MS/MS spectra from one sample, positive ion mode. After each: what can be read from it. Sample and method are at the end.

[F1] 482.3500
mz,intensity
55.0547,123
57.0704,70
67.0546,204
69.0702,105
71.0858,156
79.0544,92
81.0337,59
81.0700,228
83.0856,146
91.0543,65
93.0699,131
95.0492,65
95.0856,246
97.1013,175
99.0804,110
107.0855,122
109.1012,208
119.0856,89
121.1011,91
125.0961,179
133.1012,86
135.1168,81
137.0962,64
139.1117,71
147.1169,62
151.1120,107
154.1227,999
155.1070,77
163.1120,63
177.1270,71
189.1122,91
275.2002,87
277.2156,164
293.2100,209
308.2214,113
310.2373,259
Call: Best ion formula, uncertain: C27H48NO6+. This scan alone may not settle the call. Confidence 0.79. Observed at 4.9 min.
Peak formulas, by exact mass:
  55.0547 C4H7+
  57.0704 C4H9+
  67.0546 C5H7+
  69.0702 C5H9+
  71.0858 C5H11+
  79.0544 C6H7+
  81.0337 C5H5O+
  81.0700 C6H9+
  83.0856 C6H11+
  91.0543 C7H7+
  93.0699 C7H9+
  95.0492 C6H7O+
  95.0856 C7H11+
  97.1013 C7H13+
  99.0804 C6H11O+
  107.0855 C8H11+
  109.1012 C8H13+
  119.0856 C9H11+
  125.0961 C8H13O+
  133.1012 C10H13+
  135.1168 C10H15+
  137.0962 C9H13O+
  139.1117 C9H15O+
  147.1169 C11H15+
  151.1120 C10H15O+
  154.1227 C9H16NO+
  155.1070 C9H15O2+
  163.1120 C11H15O+
  177.1270 C12H17O+
  189.1122 C9H17O4+
  275.2002 C18H27O2+
  277.2156 C18H29O2+
  293.2100 C18H29O3+
  308.2214 C18H30NO3+
  310.2373 C18H32NO3+

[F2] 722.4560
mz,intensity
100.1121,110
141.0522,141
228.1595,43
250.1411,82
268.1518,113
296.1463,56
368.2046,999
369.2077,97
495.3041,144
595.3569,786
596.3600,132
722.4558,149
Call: Best ion formula, uncertain: C36H65N3NaO10+. Confidence 0.51. Observed at 4.9 min.
Peak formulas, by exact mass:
  100.1121 C6H14N+
  141.0522 C5H10NaO3+
  228.1595 C12H22NO3+
  722.4558 C36H65N3NaO10+ (precursor)

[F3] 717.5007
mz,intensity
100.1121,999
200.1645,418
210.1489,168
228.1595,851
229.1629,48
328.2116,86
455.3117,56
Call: Best ion formula, uncertain: C36H69N4O10+. Another ion of the same compound would help confirm this. Confidence 0.88. Observed at 4.9 min.
Peak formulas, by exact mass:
  100.1121 C6H14N+
  200.1645 C11H22NO2+
  210.1489 C12H20NO2+
  228.1595 C12H22NO3+
  328.2116 C17H30NO5+
  455.3117 C24H43N2O6+

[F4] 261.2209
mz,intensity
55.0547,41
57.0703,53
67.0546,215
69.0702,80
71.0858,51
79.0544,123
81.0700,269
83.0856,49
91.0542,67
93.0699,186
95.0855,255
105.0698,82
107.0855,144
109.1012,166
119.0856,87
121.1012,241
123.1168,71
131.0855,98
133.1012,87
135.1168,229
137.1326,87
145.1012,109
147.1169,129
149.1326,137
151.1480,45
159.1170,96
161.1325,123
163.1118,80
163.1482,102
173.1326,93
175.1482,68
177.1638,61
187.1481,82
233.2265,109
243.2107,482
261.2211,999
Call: Tentatively the lipid FA 18:3 (C18H30O2, [M+H-H2O]+). Confidence 0.53. Observed at 4.9 min.
Peak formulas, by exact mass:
  55.0547 C4H7+
  57.0703 C4H9+
  67.0546 C5H7+
  69.0702 C5H9+
  71.0858 C5H11+
  79.0544 C6H7+
  81.0700 C6H9+
  83.0856 C6H11+
  91.0542 C7H7+
  93.0699 C7H9+
  95.0855 C7H11+
  105.0698 C8H9+
  107.0855 C8H11+
  109.1012 C8H13+
  119.0856 C9H11+
  123.1168 C9H15+
  131.0855 C10H11+
  133.1012 C10H13+
  135.1168 C10H15+
  137.1326 C10H17+
  145.1012 C11H13+
  147.1169 C11H15+
  149.1326 C11H17+
  151.1480 C11H19+
  159.1170 C12H15+
  161.1325 C12H17+
  163.1118 C11H15O+
  163.1482 C12H19+
  173.1326 C13H17+
  175.1482 C13H19+
  177.1638 C13H21+
  187.1481 C14H19+
  233.2265 C17H29+
  243.2107 C18H27+
  261.2211 C18H29O+ (precursor)

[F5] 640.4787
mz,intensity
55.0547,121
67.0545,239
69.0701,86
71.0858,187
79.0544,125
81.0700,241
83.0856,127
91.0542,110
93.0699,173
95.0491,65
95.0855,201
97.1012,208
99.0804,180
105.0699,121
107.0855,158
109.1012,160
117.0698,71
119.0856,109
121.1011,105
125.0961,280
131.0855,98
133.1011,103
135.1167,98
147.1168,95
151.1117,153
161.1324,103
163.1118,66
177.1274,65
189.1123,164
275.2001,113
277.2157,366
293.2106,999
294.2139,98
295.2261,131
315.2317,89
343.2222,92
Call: Ion C36H66NO8+, likely [M+NH4]+ of C36H62O8; structure open. Confidence 0.72. Observed at 4.9 min.
Peak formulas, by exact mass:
  55.0547 C4H7+
  67.0545 C5H7+
  69.0701 C5H9+
  71.0858 C5H11+
  79.0544 C6H7+
  81.0700 C6H9+
  83.0856 C6H11+
  91.0542 C7H7+
  93.0699 C7H9+
  95.0491 C6H7O+
  95.0855 C7H11+
  97.1012 C7H13+
  99.0804 C6H11O+
  105.0699 C8H9+
  107.0855 C8H11+
  109.1012 C8H13+
  117.0698 C9H9+
  119.0856 C9H11+
  125.0961 C8H13O+
  131.0855 C10H11+
  133.1011 C10H13+
  135.1167 C10H15+
  147.1168 C11H15+
  151.1117 C10H15O+
  161.1324 C12H17+
  163.1118 C11H15O+
  177.1274 C12H17O+
  189.1123 C9H17O4+
  275.2001 C18H27O2+
  277.2157 C18H29O2+
  293.2106 C18H29O3+
  295.2261 C18H31O3+
  315.2317 C21H31O2+

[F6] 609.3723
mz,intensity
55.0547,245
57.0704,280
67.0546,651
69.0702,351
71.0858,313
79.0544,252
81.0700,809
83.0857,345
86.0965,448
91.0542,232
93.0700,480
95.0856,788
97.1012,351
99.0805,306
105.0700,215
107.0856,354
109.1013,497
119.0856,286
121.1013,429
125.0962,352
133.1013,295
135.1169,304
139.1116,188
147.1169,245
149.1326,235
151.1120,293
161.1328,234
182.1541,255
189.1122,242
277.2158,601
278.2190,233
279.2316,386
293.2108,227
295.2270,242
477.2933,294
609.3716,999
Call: Small ions: 161.1328 C12H17+, 151.1120 C10H15O+, 149.1326 C11H17+, 147.1169 C11H15+, 135.1169 C10H15+, 133.1013 C10H13+, 119.0856 C9H11+, 109.1013 C8H13+, 107.0856 C8H11+, 105.0700 C8H9+, 97.1012 C7H13+, 95.0856 C7H11+, 93.0700 C7H9+, 91.0542 C7H7+, 86.0965 C5H12N+, 83.0857 C6H11+, 81.0700 C6H9+, 79.0544 C6H7+, 71.0858 C5H11+, 69.0702 C5H9+, 67.0546 C5H7+, 57.0704 C4H9+, 55.0547 C4H7+. Often a marker: 91.0542 (benzyl or tropylium), 86.0965 (leucine or isoleucine immonium); isomers are possible. Formula: undetermined. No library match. Observed at 4.9 min.

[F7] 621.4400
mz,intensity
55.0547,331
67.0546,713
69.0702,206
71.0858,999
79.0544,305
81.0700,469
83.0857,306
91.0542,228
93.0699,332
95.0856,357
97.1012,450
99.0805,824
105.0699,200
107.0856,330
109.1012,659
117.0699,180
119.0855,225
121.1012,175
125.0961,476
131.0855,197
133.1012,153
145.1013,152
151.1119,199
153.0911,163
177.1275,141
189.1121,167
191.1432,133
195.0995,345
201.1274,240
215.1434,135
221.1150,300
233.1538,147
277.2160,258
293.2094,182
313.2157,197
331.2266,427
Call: Best ion formula, uncertain: C36H61O8+. Observed at 5.0 min.
Peak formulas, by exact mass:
  55.0547 C4H7+
  67.0546 C5H7+
  69.0702 C5H9+
  71.0858 C5H11+
  79.0544 C6H7+
  81.0700 C6H9+
  83.0857 C6H11+
  91.0542 C7H7+
  93.0699 C7H9+
  95.0856 C7H11+
  97.1012 C7H13+
  99.0805 C6H11O+
  105.0699 C8H9+
  107.0856 C8H11+
  109.1012 C8H13+
  117.0699 C9H9+
  119.0855 C9H11+
  125.0961 C8H13O+
  131.0855 C10H11+
  133.1012 C10H13+
  145.1013 C11H13+
  151.1119 C10H15O+
  153.0911 C9H13O2+
  177.1275 C12H17O+
  189.1121 C9H17O4+
  191.1432 C13H19O+
  201.1274 C14H17O+
  215.1434 C15H19O+
  233.1538 C15H21O2+
  277.2160 C18H29O2+
  313.2157 C21H29O2+
  331.2266 C21H31O3+

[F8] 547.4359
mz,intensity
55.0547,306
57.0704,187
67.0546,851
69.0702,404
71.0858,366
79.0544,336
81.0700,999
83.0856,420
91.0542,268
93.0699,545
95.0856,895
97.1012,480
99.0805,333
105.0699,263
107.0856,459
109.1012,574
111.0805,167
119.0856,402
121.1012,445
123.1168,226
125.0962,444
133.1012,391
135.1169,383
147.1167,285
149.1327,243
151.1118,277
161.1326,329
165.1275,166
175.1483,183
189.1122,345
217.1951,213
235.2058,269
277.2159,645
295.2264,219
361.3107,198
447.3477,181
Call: Tentative formulas, best first: C34H59O5+ 0.84. Assuming C34H59O5+: fragments: 447.3477 C28H47O4+, 361.3107 C24H41O2+, 295.2264 C18H31O3+, 277.2159 C18H29O2+, 235.2058 C16H27O+, 217.1951 C16H25+, 189.1122 C9H17O4+, 175.1483 C13H19+, 165.1275 C11H17O+, 161.1326 C12H17+, 151.1118 C10H15O+, 149.1327 C11H17+, 147.1167 C11H15+, 135.1169 C10H15+, 133.1012 C10H13+, 125.0962 C8H13O+, 123.1168 C9H15+, 119.0856 C9H11+, 111.0805 C7H11O+, 109.1012 C8H13+, 107.0856 C8H11+, 105.0699 C8H9+, 99.0805 C6H11O+, 97.1012 C7H13+, 95.0856 C7H11+, 93.0699 C7H9+, 91.0542 C7H7+, 83.0856 C6H11+, 81.0700 C6H9+, 79.0544 C6H7+, 71.0858 C5H11+, 69.0702 C5H9+, 67.0546 C5H7+, 57.0704 C4H9+, 55.0547 C4H7+. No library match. Observed at 5.0 min.

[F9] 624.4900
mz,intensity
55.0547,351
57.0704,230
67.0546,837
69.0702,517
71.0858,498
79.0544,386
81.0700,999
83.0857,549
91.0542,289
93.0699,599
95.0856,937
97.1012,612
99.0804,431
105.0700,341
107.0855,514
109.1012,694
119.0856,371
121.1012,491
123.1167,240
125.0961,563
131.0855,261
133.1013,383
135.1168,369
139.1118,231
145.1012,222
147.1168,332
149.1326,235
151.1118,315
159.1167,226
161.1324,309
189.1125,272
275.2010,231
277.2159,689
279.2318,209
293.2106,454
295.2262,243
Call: Small ions: 161.1324 C12H17+, 159.1167 C12H15+, 149.1326 C11H17+, 147.1168 C11H15+, 145.1012 C11H13+, 135.1168 C10H15+, 133.1013 C10H13+, 131.0855 C10H11+, 123.1167 C9H15+, 119.0856 C9H11+, 109.1012 C8H13+, 107.0855 C8H11+, 105.0700 C8H9+, 97.1012 C7H13+, 95.0856 C7H11+, 93.0699 C7H9+, 91.0542 C7H7+, 83.0857 C6H11+, 81.0700 C6H9+, 79.0544 C6H7+, 71.0858 C5H11+, 69.0702 C5H9+, 67.0546 C5H7+, 57.0704 C4H9+, 55.0547 C4H7+. Often a marker: 91.0542 (benzyl or tropylium); isomers are possible. Formula: undetermined. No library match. Observed at 5.0 min.

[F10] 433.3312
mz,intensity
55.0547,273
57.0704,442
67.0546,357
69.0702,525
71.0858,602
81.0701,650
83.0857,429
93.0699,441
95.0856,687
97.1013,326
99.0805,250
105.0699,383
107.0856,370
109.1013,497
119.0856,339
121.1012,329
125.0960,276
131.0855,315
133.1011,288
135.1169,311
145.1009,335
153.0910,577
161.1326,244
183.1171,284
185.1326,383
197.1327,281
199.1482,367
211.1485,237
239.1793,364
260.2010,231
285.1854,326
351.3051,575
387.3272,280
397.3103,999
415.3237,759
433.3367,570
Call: Losses from the precursor: 2 H2O to 397.3103, CH2O2 to 387.3272. Small ions: 161.1326 C12H17+, 145.1009 C11H13+, 135.1169 C10H15+, 133.1011 C10H13+, 131.0855 C10H11+, 119.0856 C9H11+, 109.1013 C8H13+, 107.0856 C8H11+, 105.0699 C8H9+, 97.1013 C7H13+, 95.0856 C7H11+, 93.0699 C7H9+, 83.0857 C6H11+, 81.0701 C6H9+, 71.0858 C5H11+, 69.0702 C5H9+, 67.0546 C5H7+, 57.0704 C4H9+, 55.0547 C4H7+. Formula: undetermined. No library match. Observed at 5.0 min.

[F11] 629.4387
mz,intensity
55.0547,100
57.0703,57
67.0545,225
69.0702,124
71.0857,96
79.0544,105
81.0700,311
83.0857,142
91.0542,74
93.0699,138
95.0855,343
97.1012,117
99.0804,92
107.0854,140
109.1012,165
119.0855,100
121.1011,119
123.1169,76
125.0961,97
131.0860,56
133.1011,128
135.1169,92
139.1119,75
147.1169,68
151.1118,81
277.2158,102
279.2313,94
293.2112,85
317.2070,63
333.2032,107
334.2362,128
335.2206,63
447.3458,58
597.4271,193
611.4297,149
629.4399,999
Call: Best ion formula, uncertain: C36H62NaO7+. This scan alone may not settle the call. Confidence 0.65. Observed at 5.0 min.
Peak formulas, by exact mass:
  55.0547 C4H7+
  57.0703 C4H9+
  67.0545 C5H7+
  69.0702 C5H9+
  71.0857 C5H11+
  79.0544 C6H7+
  81.0700 C6H9+
  83.0857 C6H11+
  91.0542 C7H7+
  93.0699 C7H9+
  95.0855 C7H11+
  97.1012 C7H13+
  99.0804 C6H11O+
  107.0854 C8H11+
  109.1012 C8H13+
  119.0855 C9H11+
  123.1169 C9H15+
  125.0961 C8H13O+
  131.0860 C10H11+
  133.1011 C10H13+
  135.1169 C10H15+
  139.1119 C9H15O+
  147.1169 C11H15+
  151.1118 C10H15O+
  277.2158 C18H29O2+
  279.2313 C18H31O2+
  293.2112 C18H29O3+
  317.2070 C18H30NaO3+
  333.2032 C18H30NaO4+
  611.4297 C36H60NaO6+
  629.4399 C36H62NaO7+ (precursor)

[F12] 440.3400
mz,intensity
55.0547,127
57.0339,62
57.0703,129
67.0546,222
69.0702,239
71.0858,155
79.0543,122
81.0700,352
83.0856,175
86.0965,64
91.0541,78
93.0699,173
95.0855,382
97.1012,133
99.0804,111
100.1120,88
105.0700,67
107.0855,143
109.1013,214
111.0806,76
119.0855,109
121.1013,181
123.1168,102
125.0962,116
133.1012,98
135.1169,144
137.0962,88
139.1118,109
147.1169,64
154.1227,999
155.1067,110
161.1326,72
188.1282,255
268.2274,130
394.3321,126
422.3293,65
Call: Small ions: 161.1326 C12H17+, 147.1169 C11H15+, 135.1169 C10H15+, 133.1012 C10H13+, 123.1168 C9H15+, 119.0855 C9H11+, 111.0806 C7H11O+, 109.1013 C8H13+, 107.0855 C8H11+, 105.0700 C8H9+, 100.1120 C6H14N+, 97.1012 C7H13+, 95.0855 C7H11+, 93.0699 C7H9+, 91.0541 C7H7+, 86.0965 C5H12N+, 83.0856 C6H11+, 81.0700 C6H9+, 79.0543 C6H7+, 71.0858 C5H11+, 69.0702 C5H9+, 67.0546 C5H7+, 57.0703 C4H9+, 57.0339 C3H5O+, 55.0547 C4H7+. Formula: undetermined. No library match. Observed at 5.0 min.

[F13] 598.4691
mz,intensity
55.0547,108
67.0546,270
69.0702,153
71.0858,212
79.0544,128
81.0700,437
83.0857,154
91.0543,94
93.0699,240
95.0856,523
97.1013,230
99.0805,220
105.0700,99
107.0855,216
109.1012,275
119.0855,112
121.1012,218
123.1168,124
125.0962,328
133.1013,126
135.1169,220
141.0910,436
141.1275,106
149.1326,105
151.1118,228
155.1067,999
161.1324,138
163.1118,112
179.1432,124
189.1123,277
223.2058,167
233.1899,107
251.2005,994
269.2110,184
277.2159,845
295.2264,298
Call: Small ions: 161.1324 C12H17+, 149.1326 C11H17+, 135.1169 C10H15+, 133.1013 C10H13+, 123.1168 C9H15+, 119.0855 C9H11+, 109.1012 C8H13+, 107.0855 C8H11+, 105.0700 C8H9+, 97.1013 C7H13+, 95.0856 C7H11+, 93.0699 C7H9+, 91.0543 C7H7+, 83.0857 C6H11+, 81.0700 C6H9+, 79.0544 C6H7+, 71.0858 C5H11+, 69.0702 C5H9+, 67.0546 C5H7+, 55.0547 C4H7+. Tentative formulas, best first: C34H64NO7+ 0.42. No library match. Observed at 5.0 min.

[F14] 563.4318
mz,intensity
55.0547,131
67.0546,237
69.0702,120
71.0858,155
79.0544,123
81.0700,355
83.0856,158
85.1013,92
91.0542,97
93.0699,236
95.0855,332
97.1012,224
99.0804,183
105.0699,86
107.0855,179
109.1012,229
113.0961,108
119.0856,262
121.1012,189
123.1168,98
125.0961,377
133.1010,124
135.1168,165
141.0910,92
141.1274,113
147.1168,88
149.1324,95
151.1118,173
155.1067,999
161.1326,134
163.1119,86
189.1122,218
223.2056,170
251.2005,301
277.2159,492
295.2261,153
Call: Small ions: 163.1119 C11H15O+, 161.1326 C12H17+, 149.1324 C11H17+, 147.1168 C11H15+, 135.1168 C10H15+, 133.1010 C10H13+, 123.1168 C9H15+, 119.0856 C9H11+, 109.1012 C8H13+, 107.0855 C8H11+, 105.0699 C8H9+, 97.1012 C7H13+, 95.0855 C7H11+, 93.0699 C7H9+, 91.0542 C7H7+, 85.1013 C6H13+, 83.0856 C6H11+, 81.0700 C6H9+, 79.0544 C6H7+, 71.0858 C5H11+, 69.0702 C5H9+, 67.0546 C5H7+, 55.0547 C4H7+. Tentative formulas, best first: C34H59O6+ 0.41. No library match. Observed at 5.1 min.

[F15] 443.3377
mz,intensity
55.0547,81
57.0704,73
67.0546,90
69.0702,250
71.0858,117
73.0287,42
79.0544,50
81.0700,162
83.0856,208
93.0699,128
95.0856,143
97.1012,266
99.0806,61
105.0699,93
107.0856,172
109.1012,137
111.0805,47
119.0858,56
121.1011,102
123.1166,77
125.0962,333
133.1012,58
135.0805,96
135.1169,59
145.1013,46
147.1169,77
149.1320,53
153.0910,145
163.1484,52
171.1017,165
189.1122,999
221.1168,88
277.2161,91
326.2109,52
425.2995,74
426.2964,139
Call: Tentative formulas, best first: C25H47O6+ 0.56. The first would be C25H46O6 as [M+H]+. Assuming C25H47O6+: peaks explained: 221.1168 C13H17O3+, 189.1122 C9H17O4+, 171.1017 C9H15O3+, 163.1484 C12H19+, 153.0910 C9H13O2+, 149.1320 C11H17+, 147.1169 C11H15+, 145.1013 C11H13+, 135.1169 C10H15+, 135.0805 C9H11O+, 133.1012 C10H13+, 125.0962 C8H13O+, 123.1166 C9H15+, 119.0858 C9H11+, 111.0805 C7H11O+, 109.1012 C8H13+, 107.0856 C8H11+, 105.0699 C8H9+, 99.0806 C6H11O+, 97.1012 C7H13+, 95.0856 C7H11+, 93.0699 C7H9+, 83.0856 C6H11+, 81.0700 C6H9+, 79.0544 C6H7+, 73.0287 C3H5O2+, 71.0858 C5H11+, 69.0702 C5H9+, 67.0546 C5H7+, 57.0704 C4H9+, 55.0547 C4H7+. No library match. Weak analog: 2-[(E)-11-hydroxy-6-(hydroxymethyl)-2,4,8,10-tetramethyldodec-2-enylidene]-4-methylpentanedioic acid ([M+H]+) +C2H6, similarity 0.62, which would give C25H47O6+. Observed at 5.1 min.

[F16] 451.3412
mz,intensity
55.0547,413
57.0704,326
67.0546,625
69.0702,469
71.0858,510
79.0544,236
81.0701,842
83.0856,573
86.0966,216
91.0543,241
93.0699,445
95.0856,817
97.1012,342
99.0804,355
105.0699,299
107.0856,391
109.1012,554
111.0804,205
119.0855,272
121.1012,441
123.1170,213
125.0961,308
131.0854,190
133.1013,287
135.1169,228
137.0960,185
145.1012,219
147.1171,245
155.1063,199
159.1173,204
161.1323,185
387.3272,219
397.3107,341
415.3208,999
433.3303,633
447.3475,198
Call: Losses from the precursor: H2O to 433.3303, 2 H2O to 415.3208, 3 H2O to 397.3107, CH2O2 + H2O to 387.3272. Small ions: 161.1323 C12H17+, 159.1173 C12H15+, 147.1171 C11H15+, 145.1012 C11H13+, 135.1169 C10H15+, 133.1013 C10H13+, 131.0854 C10H11+, 123.1170 C9H15+, 119.0855 C9H11+, 109.1012 C8H13+, 107.0856 C8H11+, 105.0699 C8H9+, 97.1012 C7H13+, 95.0856 C7H11+, 93.0699 C7H9+, 91.0543 C7H7+, 86.0966 C5H12N+, 83.0856 C6H11+, 81.0701 C6H9+, 79.0544 C6H7+, 71.0858 C5H11+, 69.0702 C5H9+, 67.0546 C5H7+, 57.0704 C4H9+, 55.0547 C4H7+. Often a marker: 91.0543 (benzyl or tropylium), 86.0966 (leucine or isoleucine immonium); isomers are possible. Formula: undetermined. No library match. Observed at 5.1 min.

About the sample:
Source given for the study: environmental samples
Mass spectrometer: Q Exactive
Preparation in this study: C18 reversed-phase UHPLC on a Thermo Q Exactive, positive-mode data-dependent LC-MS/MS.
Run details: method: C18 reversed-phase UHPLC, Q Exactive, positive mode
Title: EMP 500 Metabolomics
Keywords: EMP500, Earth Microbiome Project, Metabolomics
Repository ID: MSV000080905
